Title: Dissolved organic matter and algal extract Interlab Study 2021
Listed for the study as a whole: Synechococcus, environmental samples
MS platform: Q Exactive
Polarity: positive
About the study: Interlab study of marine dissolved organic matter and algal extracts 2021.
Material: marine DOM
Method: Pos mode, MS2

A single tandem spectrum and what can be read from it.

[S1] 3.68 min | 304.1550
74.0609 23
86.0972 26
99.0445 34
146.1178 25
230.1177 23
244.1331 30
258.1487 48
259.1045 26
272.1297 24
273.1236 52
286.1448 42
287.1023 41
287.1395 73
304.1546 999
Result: Tentative composition C17H22NO4+. Estimated probability 0.51.
Annotated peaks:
- 74.0609 C3H8NO+
- 86.0972 C5H12N+
- 99.0445 C5H7O2+
- 146.1178 C7H16NO2+
- 230.1177 C14H16NO2+ (loss of C3H6O2)
- 244.1331 C15H18NO2+ (loss of C2H4O2)
- 258.1487 C16H20NO2+ (loss of CH2O2)
- 272.1297 C16H18NO3+ (loss of CH4O)
- 286.1448 C17H20NO3+ (loss of H2O)
- 304.1546 C17H22NO4+ precursor
